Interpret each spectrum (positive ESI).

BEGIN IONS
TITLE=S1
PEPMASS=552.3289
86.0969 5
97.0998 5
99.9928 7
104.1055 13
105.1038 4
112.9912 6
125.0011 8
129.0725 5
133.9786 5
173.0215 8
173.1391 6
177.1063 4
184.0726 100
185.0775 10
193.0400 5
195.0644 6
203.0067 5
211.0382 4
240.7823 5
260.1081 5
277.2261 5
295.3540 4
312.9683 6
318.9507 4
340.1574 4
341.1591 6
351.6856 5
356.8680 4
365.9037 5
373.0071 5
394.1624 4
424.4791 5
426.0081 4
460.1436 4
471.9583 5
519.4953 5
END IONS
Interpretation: Ion formula probably C26H51NO9P+. Confidence 0.54. It comes off at 4.9 min.
Peak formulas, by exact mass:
  86.0969 C5H12N+
  97.0998 C7H13+
  104.1055 C5H14NO+
  125.0011 C2H6O4P+
  184.0726 C5H15NO4P+
  195.0644 C10H11O4+
  260.1081 C18H14NO+
  394.1624 C16H29NO8P+

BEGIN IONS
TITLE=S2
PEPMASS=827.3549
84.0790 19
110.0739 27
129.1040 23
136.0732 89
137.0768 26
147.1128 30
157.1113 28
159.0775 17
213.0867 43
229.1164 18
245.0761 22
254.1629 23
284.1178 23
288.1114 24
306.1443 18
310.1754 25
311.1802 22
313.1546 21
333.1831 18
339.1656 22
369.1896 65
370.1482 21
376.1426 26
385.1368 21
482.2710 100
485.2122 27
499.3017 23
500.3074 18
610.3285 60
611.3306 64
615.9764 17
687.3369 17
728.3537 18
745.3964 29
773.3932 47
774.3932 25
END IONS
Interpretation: Fragments with one fitting formula: 84.0790 C5H10N+. Possible markers: 84.0790 (lysine or pipecolate immonium). Formula: undetermined. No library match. It comes off at 3.5 min.

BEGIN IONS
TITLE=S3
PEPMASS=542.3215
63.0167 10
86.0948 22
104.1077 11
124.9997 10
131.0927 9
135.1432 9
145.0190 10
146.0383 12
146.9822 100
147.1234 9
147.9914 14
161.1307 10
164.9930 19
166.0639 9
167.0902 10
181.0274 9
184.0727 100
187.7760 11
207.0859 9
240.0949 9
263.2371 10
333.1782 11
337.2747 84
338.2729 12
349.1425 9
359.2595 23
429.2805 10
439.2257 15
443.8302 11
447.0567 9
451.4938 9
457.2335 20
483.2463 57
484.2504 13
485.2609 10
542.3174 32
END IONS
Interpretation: Ion formula probably C26H50NNaO7P+. Likely class: Glycerophospholipids. Confidence 0.59. It comes off at 6.2 min.
Peak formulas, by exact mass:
  86.0948 C5H12N+
  104.1077 C5H14NO+
  146.9822 C2H5NaO4P+
  333.1782 C14H31NaO5P+
  349.1425 C15H26O7P+
  359.2595 C23H35O3+
  457.2335 C21H39NaO7P+ loss of C5H11N
  483.2463 C23H41NaO7P+ loss of C3H9N
  485.2609 C23H43NaO7P+ loss of C3H7N
  542.3174 C26H50NNaO7P+ precursor

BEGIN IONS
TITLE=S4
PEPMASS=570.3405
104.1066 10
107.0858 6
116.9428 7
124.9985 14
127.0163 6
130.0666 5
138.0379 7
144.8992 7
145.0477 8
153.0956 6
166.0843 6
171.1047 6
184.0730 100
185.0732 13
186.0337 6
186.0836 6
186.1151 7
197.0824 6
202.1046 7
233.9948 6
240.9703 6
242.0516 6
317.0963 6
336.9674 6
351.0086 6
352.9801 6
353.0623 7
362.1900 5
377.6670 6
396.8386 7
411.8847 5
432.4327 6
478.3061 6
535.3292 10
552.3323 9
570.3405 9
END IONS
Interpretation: Fragments with one fitting formula: 107.0858 C8H11+, 104.1066 C5H14NO+. Formula: undetermined. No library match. It comes off at 4.0 min.

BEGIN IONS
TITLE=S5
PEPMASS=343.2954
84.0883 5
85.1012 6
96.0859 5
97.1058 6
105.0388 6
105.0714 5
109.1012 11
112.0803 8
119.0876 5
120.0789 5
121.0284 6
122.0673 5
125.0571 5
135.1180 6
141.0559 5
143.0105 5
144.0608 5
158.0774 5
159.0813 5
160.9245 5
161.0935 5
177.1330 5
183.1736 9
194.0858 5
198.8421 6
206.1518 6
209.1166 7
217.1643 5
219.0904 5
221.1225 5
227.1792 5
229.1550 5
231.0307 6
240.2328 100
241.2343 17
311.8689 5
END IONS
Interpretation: Ion formula probably C19H39N2O3+. Likely class: Carboxylic acids and derivatives. Confidence 0.89. It comes off at 5.2 min.
Peak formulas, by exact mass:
  85.1012 C6H13+
  105.0714 C8H9+
  109.1012 C8H13+
  120.0789 C8H10N+
  121.0284 C7H5O2+
  135.1180 C10H15+
  141.0559 C7H9O3+
  159.0813 C11H11O+
  161.0935 C6H13N2O3+
  183.1736 C12H23O+
  229.1550 C11H21N2O3+
  240.2328 C15H30NO+

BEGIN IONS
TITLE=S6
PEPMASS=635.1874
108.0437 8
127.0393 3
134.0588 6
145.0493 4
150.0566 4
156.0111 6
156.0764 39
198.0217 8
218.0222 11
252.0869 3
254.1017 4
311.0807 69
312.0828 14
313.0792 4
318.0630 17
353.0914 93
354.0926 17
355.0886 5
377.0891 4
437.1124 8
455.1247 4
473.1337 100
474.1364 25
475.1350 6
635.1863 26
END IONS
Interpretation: Likely COc1cc(NS(=O)(=O)c2ccc(NC3OC(CO)C(OC4OC(CO)C(O)C(O)C4O)C(O)C3O)cc2)nc(OC)n1 or a close isomer (C24H34N4O14S, [M+H]+). Confidence 0.74. It comes off at 3.1 min.
Peak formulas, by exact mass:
  108.0437 C6H6NO+
  156.0111 C6H6NO2S+
  156.0764 C6H10N3O2+
  198.0217 C8H8NO3S+
  311.0807 C12H15N4O4S+
  473.1337 C18H25N4O9S+
  635.1863 C24H35N4O14S+ precursor
Ranked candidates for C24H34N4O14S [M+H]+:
  COc1cc(NS(=O)(=O)c2ccc(NC3OC(CO)C(OC4OC(CO)C(O)C(O)C4O)C(O)C3O)cc2)nc(OC)n1 0.74
  none of these 0.26

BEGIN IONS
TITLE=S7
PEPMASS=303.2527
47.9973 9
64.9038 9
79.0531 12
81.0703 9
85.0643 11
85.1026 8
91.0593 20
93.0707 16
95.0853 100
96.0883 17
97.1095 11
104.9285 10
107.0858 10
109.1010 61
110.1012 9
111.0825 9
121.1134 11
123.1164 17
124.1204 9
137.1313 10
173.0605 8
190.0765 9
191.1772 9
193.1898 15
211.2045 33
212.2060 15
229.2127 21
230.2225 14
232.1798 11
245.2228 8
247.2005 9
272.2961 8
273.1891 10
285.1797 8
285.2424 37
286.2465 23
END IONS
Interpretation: A weak lead: MG 14:0, C17H34O4, [M+H]+. Confidence 0.59. It comes off at 7.2 min.
Peak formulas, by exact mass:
  79.0531 C6H7+
  81.0703 C6H9+
  85.0643 C5H9O+
  85.1026 C6H13+
  93.0707 C7H9+
  95.0853 C7H11+
  107.0858 C8H11+
  109.1010 C8H13+
  123.1164 C9H15+
  137.1313 C10H17+
  191.1772 C14H23+
  211.2045 C14H27O+ loss of C3H8O3
  285.2424 C17H33O3+ loss of H2O

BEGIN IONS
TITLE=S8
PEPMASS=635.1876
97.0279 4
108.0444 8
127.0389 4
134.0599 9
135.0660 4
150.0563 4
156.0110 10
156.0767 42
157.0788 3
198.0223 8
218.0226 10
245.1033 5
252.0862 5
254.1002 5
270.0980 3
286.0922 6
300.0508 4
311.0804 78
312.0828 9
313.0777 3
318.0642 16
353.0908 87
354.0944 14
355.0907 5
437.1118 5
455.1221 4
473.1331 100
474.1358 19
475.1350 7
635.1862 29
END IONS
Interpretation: Likely COc1cc(NS(=O)(=O)c2ccc(NC3OC(CO)C(OC4OC(CO)C(O)C(O)C4O)C(O)C3O)cc2)nc(OC)n1 or a close isomer (C24H34N4O14S, [M+H]+). Confidence 0.74. It comes off at 3.1 min.
Peak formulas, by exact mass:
  108.0444 C6H6NO+
  127.0389 C6H7O3+
  134.0599 C8H8NO+
  156.0110 C6H6NO2S+
  156.0767 C6H10N3O2+
  311.0804 C12H15N4O4S+
  455.1221 C18H23N4O8S+
  473.1331 C18H25N4O9S+
  635.1862 C24H35N4O14S+ precursor
Ranked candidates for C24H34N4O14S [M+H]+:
  COc1cc(NS(=O)(=O)c2ccc(NC3OC(CO)C(OC4OC(CO)C(O)C(O)C4O)C(O)C3O)cc2)nc(OC)n1 0.74
  none of these 0.26

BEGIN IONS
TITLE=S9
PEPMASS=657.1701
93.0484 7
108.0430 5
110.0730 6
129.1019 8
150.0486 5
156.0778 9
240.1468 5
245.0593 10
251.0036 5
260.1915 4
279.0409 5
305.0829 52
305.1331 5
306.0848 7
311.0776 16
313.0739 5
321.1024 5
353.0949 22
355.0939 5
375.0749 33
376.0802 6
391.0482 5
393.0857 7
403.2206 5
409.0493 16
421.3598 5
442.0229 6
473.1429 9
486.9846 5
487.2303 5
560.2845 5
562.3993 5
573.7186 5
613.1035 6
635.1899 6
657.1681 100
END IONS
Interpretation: Tentatively COc1cc(NS(=O)(=O)c2ccc(NC3OC(CO)C(OC4OC(CO)C(O)C(O)C4O)C(O)C3O)cc2)nc(OC)n1 or a related isomer (C24H34N4O14S, [M+Na]+). Another ion of the same compound would help confirm this. Confidence 0.67. It comes off at 3.1 min.
Peak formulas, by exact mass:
  93.0484 C2H9N2S+
  129.1019 C6H13N2O+
  486.9846 C14H12N2NaO14S+
  613.1035 C21H26N4NaO14S+ loss of C3H8
  657.1681 C24H34N4NaO14S+ precursor

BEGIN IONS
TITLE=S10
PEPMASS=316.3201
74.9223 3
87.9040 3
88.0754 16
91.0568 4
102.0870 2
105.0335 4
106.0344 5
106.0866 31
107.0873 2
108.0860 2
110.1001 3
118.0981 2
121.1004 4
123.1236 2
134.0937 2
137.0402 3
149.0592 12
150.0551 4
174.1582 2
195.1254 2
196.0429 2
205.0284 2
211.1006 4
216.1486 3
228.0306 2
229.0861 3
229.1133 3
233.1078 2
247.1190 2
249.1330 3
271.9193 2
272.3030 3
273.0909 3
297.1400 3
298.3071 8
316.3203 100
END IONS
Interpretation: Ion formula probably C19H42NO2+. Confidence 0.66. It comes off at 6.1 min.
Peak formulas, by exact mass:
  88.0754 C4H10NO+
  106.0866 C4H12NO2+
  121.1004 C9H13+
  298.3071 C19H40NO+ loss of H2O
  316.3203 C19H42NO2+ precursor
Ranked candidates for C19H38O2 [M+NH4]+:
  FA 19:0, CCCCCCCCCCCCCCCCCCC(=O)O 0.28
  Methyl stearate, CCCCCCCCCCCCCCCCCC(=O)OC 0.07
  none of these 0.65

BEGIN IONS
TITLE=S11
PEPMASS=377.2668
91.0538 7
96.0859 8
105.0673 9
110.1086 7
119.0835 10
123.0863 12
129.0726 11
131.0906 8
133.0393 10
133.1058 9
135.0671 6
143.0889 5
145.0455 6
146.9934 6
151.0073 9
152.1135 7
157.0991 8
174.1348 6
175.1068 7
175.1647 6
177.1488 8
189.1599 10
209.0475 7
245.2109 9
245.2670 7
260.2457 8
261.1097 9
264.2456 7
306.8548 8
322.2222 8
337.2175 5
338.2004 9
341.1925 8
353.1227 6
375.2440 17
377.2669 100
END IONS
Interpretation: The ion is C21H38NaO4+. Another ion of the same compound would help confirm this. It comes off at 7.6 min.

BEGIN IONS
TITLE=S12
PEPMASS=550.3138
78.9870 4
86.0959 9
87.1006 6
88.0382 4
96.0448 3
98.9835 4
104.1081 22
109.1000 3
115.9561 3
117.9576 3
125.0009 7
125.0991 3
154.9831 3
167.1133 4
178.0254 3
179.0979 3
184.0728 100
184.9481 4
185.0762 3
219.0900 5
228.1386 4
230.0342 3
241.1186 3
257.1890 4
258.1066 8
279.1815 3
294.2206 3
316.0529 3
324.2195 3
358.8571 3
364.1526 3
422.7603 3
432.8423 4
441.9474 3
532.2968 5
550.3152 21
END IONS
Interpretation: Likely formula C26H48NO9P ([M+H]+, ion C26H49NO9P+). Likely class: Glycerophospholipids. A better scan would help confirm this. Confidence 0.82. It comes off at 5.2 min.
Peak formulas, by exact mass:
  86.0959 C5H12N+
  88.0382 C3H6NO2+
  104.1081 C5H14NO+
  125.0009 C2H6O4P+
  184.0728 C5H15NO4P+
  532.2968 C26H47NO8P+ loss of H2O
  550.3152 C26H49NO9P+ precursor

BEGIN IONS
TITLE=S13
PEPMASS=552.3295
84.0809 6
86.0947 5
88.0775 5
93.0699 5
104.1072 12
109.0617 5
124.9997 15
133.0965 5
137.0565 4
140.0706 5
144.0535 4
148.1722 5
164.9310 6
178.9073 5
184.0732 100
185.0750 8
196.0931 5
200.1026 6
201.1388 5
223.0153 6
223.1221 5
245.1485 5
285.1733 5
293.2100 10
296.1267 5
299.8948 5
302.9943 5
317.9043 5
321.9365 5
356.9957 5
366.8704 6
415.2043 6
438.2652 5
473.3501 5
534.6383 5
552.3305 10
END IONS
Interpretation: Ion formula probably C26H51NO9P+. Confidence 0.55. It comes off at 4.9 min.
Peak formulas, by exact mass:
  84.0809 C5H10N+
  86.0947 C5H12N+
  93.0699 C7H9+
  104.1072 C5H14NO+
  124.9997 C2H6O4P+
  140.0706 C7H10NO2+
  184.0732 C5H15NO4P+
  200.1026 C6H19NO4P+
  293.2100 C18H29O3+
  415.2043 C17H36O9P+
  552.3305 C26H51NO9P+ precursor

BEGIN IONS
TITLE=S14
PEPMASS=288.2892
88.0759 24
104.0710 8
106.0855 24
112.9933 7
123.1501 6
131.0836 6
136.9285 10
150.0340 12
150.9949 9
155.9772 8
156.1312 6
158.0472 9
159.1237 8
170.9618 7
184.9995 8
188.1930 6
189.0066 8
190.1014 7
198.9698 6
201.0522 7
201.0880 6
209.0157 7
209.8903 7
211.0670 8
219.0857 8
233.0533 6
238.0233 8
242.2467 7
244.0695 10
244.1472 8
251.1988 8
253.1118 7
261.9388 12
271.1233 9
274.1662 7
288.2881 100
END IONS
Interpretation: Ion formula probably C17H38NO2+. It comes off at 5.3 min.

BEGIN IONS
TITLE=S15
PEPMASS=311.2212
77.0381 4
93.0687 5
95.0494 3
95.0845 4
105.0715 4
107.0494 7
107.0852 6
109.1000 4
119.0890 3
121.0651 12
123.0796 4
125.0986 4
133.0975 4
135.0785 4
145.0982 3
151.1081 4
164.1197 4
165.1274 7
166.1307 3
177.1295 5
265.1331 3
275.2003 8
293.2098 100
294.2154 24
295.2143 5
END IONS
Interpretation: Likely formula C18H30O4 ([M+H]+, ion C18H31O4+). Confidence 0.87. It comes off at 6.2 min.
Peak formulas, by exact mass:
  77.0381 C6H5+
  93.0687 C7H9+
  95.0845 C7H11+
  107.0494 C7H7O+
  107.0852 C8H11+
  121.0651 C8H9O+
  135.0785 C9H11O+
  165.1274 C11H17O+
  275.2003 C18H27O2+ loss of 2 H2O
  293.2098 C18H29O3+ loss of H2O

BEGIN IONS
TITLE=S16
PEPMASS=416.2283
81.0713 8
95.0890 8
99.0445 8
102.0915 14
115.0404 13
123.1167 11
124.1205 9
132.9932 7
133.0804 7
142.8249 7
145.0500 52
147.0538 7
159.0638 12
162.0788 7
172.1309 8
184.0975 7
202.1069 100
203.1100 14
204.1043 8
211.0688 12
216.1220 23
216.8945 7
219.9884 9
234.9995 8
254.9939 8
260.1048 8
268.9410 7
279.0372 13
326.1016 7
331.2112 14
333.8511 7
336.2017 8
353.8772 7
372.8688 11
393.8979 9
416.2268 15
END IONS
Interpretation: Likely formula C20H33NO8 ([M+H]+, ion C20H34NO8+). A better scan would help confirm this. Confidence 0.91. It comes off at 3.0 min.
Peak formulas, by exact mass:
  81.0713 C6H9+
  99.0445 C5H7O2+
  102.0915 C5H12NO+
  115.0404 C5H7O3+
  123.1167 C9H15+
  145.0500 C6H9O4+
  159.0638 C7H11O4+
  184.0975 C9H14NO3+
  202.1069 C9H16NO4+
  216.1220 C10H18NO4+
  331.2112 C17H31O6+ loss of C3H3NO2
  336.2017 C15H30NO7+ loss of C5H4O
  416.2268 C20H34NO8+ precursor
Ranked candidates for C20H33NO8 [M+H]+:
  COC(=O)CCC(=O)OCCN1C(C)(C)CC(OC(=O)CCC(=O)O)CC1(C)C (in silico) 0.16
  none of these 0.84

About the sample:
Species: Homo sapiens
Instrument: maXis
Preparation in this study: Breast milk extracted with methanol or ethanol at 50% or 80%; C18 RP-UHPLC on Bruker maXis Impact, positive-mode LC-MS/MS.
Method: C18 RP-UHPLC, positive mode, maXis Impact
Extract: 50% ethanol
Material: breast milk
Title: Breast Milk metabolomics - Solvent Screen - take 2
Tags: human samples, breast milk
Accession: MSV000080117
